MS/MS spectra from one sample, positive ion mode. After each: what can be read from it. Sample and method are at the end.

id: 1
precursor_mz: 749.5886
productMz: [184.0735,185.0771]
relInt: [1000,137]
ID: Likely the lipid PC 33:0 (C41H82NO8P, [M+H]+). What was isolated is the M+1 isotope of that ion. Estimated probability 0.85.

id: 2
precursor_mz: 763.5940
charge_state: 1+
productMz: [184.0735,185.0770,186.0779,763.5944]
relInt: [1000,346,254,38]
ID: Tentative composition C41H84N2O8P+. Estimated probability 0.68.
Peak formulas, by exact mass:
- 184.0735 C5H15NO4P+
- 763.5944 C41H84N2O8P+ (precursor)

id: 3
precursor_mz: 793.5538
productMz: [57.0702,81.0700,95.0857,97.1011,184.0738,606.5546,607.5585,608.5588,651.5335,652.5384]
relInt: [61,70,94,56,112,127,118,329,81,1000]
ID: Low-mass fragments fit 97.1011 C7H13+, 95.0857 C7H11+, 81.0700 C6H9+, 57.0702 C4H9+.

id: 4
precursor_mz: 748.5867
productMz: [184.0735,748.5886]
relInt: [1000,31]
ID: Likely formula C41H82NO8P ([M+H]+, ion C41H83NO8P+). Class: Glycerophospholipids. Estimated probability 0.98.
Peak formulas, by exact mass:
- 184.0735 C5H15NO4P+
- 748.5886 C41H83NO8P+ (precursor)

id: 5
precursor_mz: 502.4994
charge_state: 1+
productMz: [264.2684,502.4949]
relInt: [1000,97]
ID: Tentative composition C34H64NO+. Estimated probability 0.73.
Peak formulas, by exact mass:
- 264.2684 C18H34N+
- 502.4949 C34H64NO+ (precursor)

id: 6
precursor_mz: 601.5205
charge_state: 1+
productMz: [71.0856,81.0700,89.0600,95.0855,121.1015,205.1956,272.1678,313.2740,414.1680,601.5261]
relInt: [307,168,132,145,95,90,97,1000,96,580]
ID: Ranked ion formulas (unconfirmed): C39H69O4+ 0.76. If right, neutral C39H68O4, [M+H]+. If C39H69O4+: fragment formulas: 313.2740 C19H37O3+, 205.1956 C15H25+, 121.1015 C9H13+, 95.0855 C7H11+, 81.0700 C6H9+, 71.0856 C5H11+.

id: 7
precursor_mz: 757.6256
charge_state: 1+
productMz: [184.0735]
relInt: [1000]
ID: Likely formula C43H85N2O6P ([M+H]+, ion C43H86N2O6P+). Class: Sphingolipids. Estimated probability 0.89.
Peak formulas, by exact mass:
- 184.0735 C5H15NO4P+

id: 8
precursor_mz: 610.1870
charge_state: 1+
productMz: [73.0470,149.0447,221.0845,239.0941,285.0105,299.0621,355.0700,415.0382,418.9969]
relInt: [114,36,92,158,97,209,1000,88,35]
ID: Likely siloxane background ion. Estimated probability 0.95.

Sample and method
Organism or sample type: Homo sapiens
MS platform: Thermo Q Exactive Orbitrap
Method: positive polarity, reversed-phase C18
Strain: LNCaP AI
Material: LNCaP AI cells
Extract: butanol-methanol (1:1)
Run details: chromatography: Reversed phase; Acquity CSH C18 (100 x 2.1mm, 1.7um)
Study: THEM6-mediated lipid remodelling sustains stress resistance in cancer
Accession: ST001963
